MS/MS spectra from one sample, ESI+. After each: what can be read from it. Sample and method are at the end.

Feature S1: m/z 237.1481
81.0704 (6, C6H9+ (loss of C8H12O3)), 83.0498 (19, C5H7O+ (loss of C9H14O2)), 93.0703 (4, C7H9+ (loss of C7H12O3)), 105.0703 (4, C8H9+ (loss of C6H12O3)), 107.0859 (4, C8H11+ (loss of C6H10O3)), 111.0444 (100, C6H7O2+ (loss of C8H14O)), 119.0858 (16, C9H11+ (loss of C5H10O3)), 121.1014 (20, C9H13+ (loss of C5H8O3)), 131.0856 (4, C10H11+ (loss of C4H10O3)), 133.1012 (7, C10H13+ (loss of C4H8O3)), 157.1011 (5, C12H13+ (loss of C2H8O3)), 159.1169 (20, C12H15+ (loss of C2H6O3)), 161.0960 (6, C11H13O+ (loss of C3H8O2)), 173.1325 (5, C13H17+ (loss of CH2O2 + H2O)), 177.1274 (5, C12H17O+ (loss of C2H4O2)), 179.1067 (7, C11H15O2+ (loss of C3H6O)), 183.1169 (5, C14H15+ (loss of 3 H2O)), 191.1433 (4, C13H19O+ (loss of CH2O2)), 192.0809 (4), 192.1464 (6), 194.0965 (34), 201.1274 (7, C14H17O+ (loss of 2 H2O)), 219.1380 (16, C14H19O2+ (loss of H2O)), 237.1475 (15, C14H21O3+ precursor)
Ion C14H21O3+, likely [M+H]+ of C14H20O3; structure open. Estimated probability 0.88. RT 415 s.

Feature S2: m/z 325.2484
81.0705 (36, C6H9+), 95.0861 (36, C7H11+), 105.0703 (33, C8H9+), 107.0858 (24, C8H11+), 109.1017 (27, C8H13+), 119.0858 (22, C9H11+), 121.1018 (39, C9H13+), 131.0856 (23, C10H11+ (loss of C8H22N2O3)), 133.1010 (40, C10H13+ (loss of C8H20N2O3)), 135.1176 (34, C10H15+ (loss of C8H18N2O3)), 145.1013 (28, C11H13+ (loss of C7H20N2O3)), 147.1169 (41, C11H15+ (loss of C7H18N2O3)), 154.1225 (89, C9H16NO+ (loss of C9H17NO2)), 157.1012 (24, C12H13+ (loss of C6H20N2O3)), 159.1167 (30, C12H15+ (loss of C6H18N2O3)), 161.0964 (33, C11H13O+ (loss of C7H20N2O2)), 171.1170 (29, C13H15+ (loss of C5H18N2O3)), 171.1491 (53, C9H19N2O+ (loss of C9H14O2)), 175.1116 (38, C12H15O+ (loss of C6H18N2O2)), 189.1280 (24), 227.1796 (23, C17H23+ (loss of CH10N2O3)), 237.1640 (32), 255.1740 (63), 272.2009 (44, C18H26NO+ (loss of 2 H2O + NH3)), 273.1848 (100), 290.2123 (74, C18H28NO2+ (loss of H2O + NH3)), 291.1954 (26), 325.2482 (27, C18H33N2O3+ precursor)
Tentative composition C18H33N2O3+. This spectrum alone may not be enough to confirm it. Estimated probability 0.66. RT 416 s.

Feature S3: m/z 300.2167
81.0705 (32, C6H9+), 89.0607 (18), 91.0551 (14, C7H7+), 93.0704 (20, C7H9+), 95.0496 (29, C6H7O+), 95.0859 (30, C7H11+), 99.0445 (18, C5H7O2+), 107.0859 (19, C8H11+ (loss of C8H19NO4)), 111.0445 (40, C6H7O2+ (loss of C10H23NO2)), 121.1016 (27, C9H13+ (loss of C7H17NO4)), 127.1127 (14, C8H15O+ (loss of C8H15NO3)), 137.0961 (19, C9H13O+ (loss of C7H17NO3)), 145.1014 (18, C11H13+ (loss of C5H17NO4)), 159.1162 (29), 173.1331 (27, C13H17+ (loss of C3H13NO4)), 183.1180 (13, C14H15+ (loss of C2H15NO4)), 205.1045 (87), 207.1204 (15), 219.1394 (22, C14H19O2+ (loss of C2H11NO2)), 226.1814 (18, C13H24NO2+ (loss of C3H6O2)), 237.1487 (31, C14H21O3+ (loss of C2H9NO)), 238.8822 (15), 247.1356 (14), 265.1436 (33), 282.1144 (42), 282.1488 (26), 282.2202 (15), 282.2786 (100)
Composition C16H30NO4+; not identified further. This scan alone may not settle the call. Estimated probability 0.95. RT 419 s.

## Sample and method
Source given for the study: environmental samples
Acquired on: Q Exactive
Preparation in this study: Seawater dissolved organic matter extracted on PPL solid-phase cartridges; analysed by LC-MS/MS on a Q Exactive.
Setting: coastal survey (MBHUI)
Material: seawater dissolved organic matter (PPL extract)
Extract: PPL solid phase extraction
Data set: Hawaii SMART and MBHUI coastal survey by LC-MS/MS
